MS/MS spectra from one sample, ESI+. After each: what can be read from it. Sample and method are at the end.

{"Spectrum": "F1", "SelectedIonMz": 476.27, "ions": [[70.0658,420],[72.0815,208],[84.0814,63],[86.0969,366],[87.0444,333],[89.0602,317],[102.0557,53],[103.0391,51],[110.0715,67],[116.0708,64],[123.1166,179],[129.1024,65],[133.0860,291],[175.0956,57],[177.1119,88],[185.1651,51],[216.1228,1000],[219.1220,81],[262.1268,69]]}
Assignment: Low-mass fragments fit 129.1024 C6H13N2O+, 123.1166 C9H15+, 116.0708 C5H10NO2+, 110.0715 C5H8N3+, 103.0391 C4H7O3+, 102.0557 C4H8NO2+, 89.0602 C4H9O2+, 87.0444 C4H7O2+, 86.0969 C5H12N+, 84.0814 C5H10N+, 72.0815 C4H10N+, 70.0658 C4H8N+. Formula: undetermined. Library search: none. Retention 7.1 min.

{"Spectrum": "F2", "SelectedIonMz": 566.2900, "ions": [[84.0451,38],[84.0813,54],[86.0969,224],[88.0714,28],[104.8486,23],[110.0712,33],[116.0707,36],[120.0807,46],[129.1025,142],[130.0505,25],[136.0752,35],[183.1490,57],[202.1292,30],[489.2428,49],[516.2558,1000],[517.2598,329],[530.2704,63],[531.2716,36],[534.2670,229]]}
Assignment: Low-mass fragments fit 129.1025 C6H13N2O+, 86.0969 C5H12N+, 84.0813 C5H10N+. Formula: undetermined. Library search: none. Retention 7.1 min.

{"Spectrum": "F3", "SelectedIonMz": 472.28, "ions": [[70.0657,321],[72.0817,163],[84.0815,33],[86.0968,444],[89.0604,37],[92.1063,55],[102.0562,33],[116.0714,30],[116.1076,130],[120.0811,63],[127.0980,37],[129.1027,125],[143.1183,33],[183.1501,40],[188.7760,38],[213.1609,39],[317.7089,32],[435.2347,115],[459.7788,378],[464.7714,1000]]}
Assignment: Low-mass fragments fit 129.1027 C6H13N2O+, 120.0811 C8H10N+, 116.1076 C6H14NO+, 86.0968 C5H12N+, 70.0657 C4H8N+. Formula: undetermined. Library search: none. Retention 7.1 min.

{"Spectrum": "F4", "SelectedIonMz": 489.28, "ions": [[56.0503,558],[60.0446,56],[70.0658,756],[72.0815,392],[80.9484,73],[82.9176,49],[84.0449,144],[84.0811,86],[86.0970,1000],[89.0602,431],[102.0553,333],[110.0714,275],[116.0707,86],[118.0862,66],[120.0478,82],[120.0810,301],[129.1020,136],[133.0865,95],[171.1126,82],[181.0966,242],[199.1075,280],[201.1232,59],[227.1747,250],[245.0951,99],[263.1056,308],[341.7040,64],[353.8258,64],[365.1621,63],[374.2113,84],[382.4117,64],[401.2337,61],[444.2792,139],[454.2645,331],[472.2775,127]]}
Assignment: Low-mass fragments fit 133.0865 C6H13O3+, 120.0810 C8H10N+, 118.0862 C5H12NO2+, 116.0707 C5H10NO2+, 110.0714 C5H8N3+, 102.0553 C4H8NO2+, 89.0602 C4H9O2+, 86.0970 C5H12N+, 84.0811 C5H10N+, 84.0449 C4H6NO+, 72.0815 C4H10N+, 70.0658 C4H8N+, 60.0446 C2H6NO+, 56.0503 C3H6N+. Formula: undetermined. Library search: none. Retention 7.1 min.

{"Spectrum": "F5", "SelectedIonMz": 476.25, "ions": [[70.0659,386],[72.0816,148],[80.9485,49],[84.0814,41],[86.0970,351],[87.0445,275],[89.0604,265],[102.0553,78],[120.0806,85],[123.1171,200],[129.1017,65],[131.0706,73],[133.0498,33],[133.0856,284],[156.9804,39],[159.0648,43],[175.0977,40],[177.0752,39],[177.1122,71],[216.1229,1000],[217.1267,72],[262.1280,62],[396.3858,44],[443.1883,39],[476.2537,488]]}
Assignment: Low-mass fragments fit 131.0706 C6H11O3+, 123.1171 C9H15+, 120.0806 C8H10N+, 102.0553 C4H8NO2+, 89.0604 C4H9O2+, 87.0445 C4H7O2+, 86.0970 C5H12N+, 72.0816 C4H10N+, 70.0659 C4H8N+. Formula: undetermined. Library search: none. Retention 7.1 min.

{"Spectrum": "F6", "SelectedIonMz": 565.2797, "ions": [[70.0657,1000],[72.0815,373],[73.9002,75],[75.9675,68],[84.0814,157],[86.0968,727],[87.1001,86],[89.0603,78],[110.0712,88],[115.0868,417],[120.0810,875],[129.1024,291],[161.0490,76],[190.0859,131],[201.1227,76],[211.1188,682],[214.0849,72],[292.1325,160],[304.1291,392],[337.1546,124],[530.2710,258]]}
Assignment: Low-mass fragments fit 129.1024 C6H13N2O+, 120.0810 C8H10N+, 115.0868 C5H11N2O+, 110.0712 C5H8N3+, 89.0603 C4H9O2+, 86.0968 C5H12N+, 84.0814 C5H10N+, 72.0815 C4H10N+, 70.0657 C4H8N+. Formula: undetermined. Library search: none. Retention 7.2 min.

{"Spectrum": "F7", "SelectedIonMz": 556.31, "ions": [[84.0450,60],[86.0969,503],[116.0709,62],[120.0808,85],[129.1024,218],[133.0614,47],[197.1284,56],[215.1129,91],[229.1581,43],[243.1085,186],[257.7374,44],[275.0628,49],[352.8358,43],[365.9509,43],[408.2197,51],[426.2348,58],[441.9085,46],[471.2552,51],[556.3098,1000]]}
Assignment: Low-mass fragments fit 129.1024 C6H13N2O+, 120.0808 C8H10N+, 116.0709 C5H10NO2+, 86.0969 C5H12N+, 84.0450 C4H6NO+. Formula: undetermined. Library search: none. Retention 7.2 min.

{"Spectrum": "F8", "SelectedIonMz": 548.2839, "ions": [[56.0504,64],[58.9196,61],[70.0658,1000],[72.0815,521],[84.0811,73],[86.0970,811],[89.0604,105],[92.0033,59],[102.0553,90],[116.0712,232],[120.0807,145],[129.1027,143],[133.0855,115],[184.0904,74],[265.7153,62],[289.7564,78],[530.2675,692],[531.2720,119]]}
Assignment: Low-mass fragments fit 129.1027 C6H13N2O+, 120.0807 C8H10N+, 116.0712 C5H10NO2+, 102.0553 C4H8NO2+, 89.0604 C4H9O2+, 86.0970 C5H12N+, 84.0811 C5H10N+, 72.0815 C4H10N+, 70.0658 C4H8N+. Formula: undetermined. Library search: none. Retention 7.2 min.

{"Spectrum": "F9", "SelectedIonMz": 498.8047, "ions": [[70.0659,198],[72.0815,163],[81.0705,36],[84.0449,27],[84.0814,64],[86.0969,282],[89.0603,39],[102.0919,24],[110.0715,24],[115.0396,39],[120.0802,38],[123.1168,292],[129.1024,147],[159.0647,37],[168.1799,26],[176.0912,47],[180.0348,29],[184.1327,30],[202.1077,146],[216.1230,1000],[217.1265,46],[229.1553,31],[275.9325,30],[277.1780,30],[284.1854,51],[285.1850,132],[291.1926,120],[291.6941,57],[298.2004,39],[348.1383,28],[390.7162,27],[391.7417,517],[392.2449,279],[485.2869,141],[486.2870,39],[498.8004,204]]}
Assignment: Low-mass fragments fit 129.1024 C6H13N2O+, 123.1168 C9H15+, 86.0969 C5H12N+, 84.0814 C5H10N+, 72.0815 C4H10N+, 70.0659 C4H8N+. Formula: undetermined. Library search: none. Retention 7.2 min.

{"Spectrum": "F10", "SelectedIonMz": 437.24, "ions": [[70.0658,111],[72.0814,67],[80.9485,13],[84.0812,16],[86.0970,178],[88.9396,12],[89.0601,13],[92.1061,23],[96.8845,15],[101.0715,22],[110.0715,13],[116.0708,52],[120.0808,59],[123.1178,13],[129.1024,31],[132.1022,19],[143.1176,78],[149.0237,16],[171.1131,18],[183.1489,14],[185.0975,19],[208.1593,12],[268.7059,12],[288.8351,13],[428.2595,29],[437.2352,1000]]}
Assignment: Low-mass fragments fit 171.1131 C8H15N2O2+, 132.1022 C6H14NO2+, 129.1024 C6H13N2O+, 123.1178 C9H15+, 120.0808 C8H10N+, 116.0708 C5H10NO2+, 110.0715 C5H8N3+, 101.0715 C4H9N2O+, 89.0601 C4H9O2+, 86.0970 C5H12N+, 84.0812 C5H10N+, 72.0814 C4H10N+, 70.0658 C4H8N+. Formula: undetermined. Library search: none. Retention 7.2 min.

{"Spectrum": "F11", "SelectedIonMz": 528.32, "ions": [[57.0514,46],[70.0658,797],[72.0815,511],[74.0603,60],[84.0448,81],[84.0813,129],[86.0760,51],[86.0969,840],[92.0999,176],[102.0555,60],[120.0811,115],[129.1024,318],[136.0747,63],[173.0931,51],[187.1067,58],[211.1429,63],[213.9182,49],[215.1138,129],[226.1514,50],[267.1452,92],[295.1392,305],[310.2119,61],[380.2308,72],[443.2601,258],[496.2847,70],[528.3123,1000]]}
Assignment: Low-mass fragments fit 173.0931 C7H13N2O3+, 129.1024 C6H13N2O+, 120.0811 C8H10N+, 102.0555 C4H8NO2+, 86.0969 C5H12N+, 84.0813 C5H10N+, 84.0448 C4H6NO+, 74.0603 C3H8NO+, 72.0815 C4H10N+, 70.0658 C4H8N+. Formula: undetermined. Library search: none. Retention 7.2 min.

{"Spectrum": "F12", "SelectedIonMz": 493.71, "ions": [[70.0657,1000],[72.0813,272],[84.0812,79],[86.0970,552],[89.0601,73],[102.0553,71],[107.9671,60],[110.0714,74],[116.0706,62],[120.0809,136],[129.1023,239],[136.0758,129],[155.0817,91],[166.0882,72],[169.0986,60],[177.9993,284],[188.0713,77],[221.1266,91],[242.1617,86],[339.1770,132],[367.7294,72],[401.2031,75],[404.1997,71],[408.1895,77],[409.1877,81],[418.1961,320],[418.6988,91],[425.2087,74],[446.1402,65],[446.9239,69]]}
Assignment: Low-mass fragments fit 155.0817 C7H11N2O2+, 136.0758 C8H10NO+, 120.0809 C8H10N+, 116.0706 C5H10NO2+, 110.0714 C5H8N3+, 102.0553 C4H8NO2+, 89.0601 C4H9O2+, 86.0970 C5H12N+, 84.0812 C5H10N+, 72.0813 C4H10N+, 70.0657 C4H8N+. Formula: undetermined. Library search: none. Retention 7.2 min.

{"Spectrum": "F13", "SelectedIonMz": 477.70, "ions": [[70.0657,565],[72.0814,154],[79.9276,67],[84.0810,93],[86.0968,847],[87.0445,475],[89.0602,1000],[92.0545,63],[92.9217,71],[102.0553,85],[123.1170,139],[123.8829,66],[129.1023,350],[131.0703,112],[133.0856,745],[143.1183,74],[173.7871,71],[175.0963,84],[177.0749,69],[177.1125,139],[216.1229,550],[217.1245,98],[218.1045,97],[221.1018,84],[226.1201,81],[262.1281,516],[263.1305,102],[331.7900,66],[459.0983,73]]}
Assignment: Low-mass fragments fit 143.1183 C7H15N2O+, 129.1023 C6H13N2O+, 123.1170 C9H15+, 102.0553 C4H8NO2+, 89.0602 C4H9O2+, 87.0445 C4H7O2+, 86.0968 C5H12N+, 84.0810 C5H10N+, 72.0814 C4H10N+, 70.0657 C4H8N+. Formula: undetermined. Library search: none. Retention 7.2 min.

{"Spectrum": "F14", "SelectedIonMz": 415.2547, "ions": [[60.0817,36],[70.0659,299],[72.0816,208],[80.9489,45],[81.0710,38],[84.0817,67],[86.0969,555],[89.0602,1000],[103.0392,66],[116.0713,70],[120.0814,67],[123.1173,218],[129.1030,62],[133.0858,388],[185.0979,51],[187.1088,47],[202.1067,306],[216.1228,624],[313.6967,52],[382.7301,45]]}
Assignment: Low-mass fragments fit 129.1030 C6H13N2O+, 123.1173 C9H15+, 120.0814 C8H10N+, 116.0713 C5H10NO2+, 103.0392 C4H7O3+, 89.0602 C4H9O2+, 86.0969 C5H12N+, 84.0817 C5H10N+, 72.0816 C4H10N+, 70.0659 C4H8N+. Formula: undetermined. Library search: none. Retention 7.2 min.

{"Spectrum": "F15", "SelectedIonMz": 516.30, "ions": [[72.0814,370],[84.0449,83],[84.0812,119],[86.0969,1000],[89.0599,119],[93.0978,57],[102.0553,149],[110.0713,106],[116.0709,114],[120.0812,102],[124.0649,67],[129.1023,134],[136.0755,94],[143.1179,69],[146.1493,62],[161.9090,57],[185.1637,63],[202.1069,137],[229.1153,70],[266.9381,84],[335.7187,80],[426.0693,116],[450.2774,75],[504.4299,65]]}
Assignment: Low-mass fragments fit 129.1023 C6H13N2O+, 120.0812 C8H10N+, 116.0709 C5H10NO2+, 110.0713 C5H8N3+, 102.0553 C4H8NO2+, 89.0599 C4H9O2+, 86.0969 C5H12N+, 84.0812 C5H10N+, 84.0449 C4H6NO+, 72.0814 C4H10N+. Formula: undetermined. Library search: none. Retention 7.2 min.

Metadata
Sample origin: Theonella swinhoei
Acquired on: Q Exactive
Preparation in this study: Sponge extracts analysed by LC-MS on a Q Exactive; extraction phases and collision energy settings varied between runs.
Title: Theonella swinhoei (white chemotype)
MassIVE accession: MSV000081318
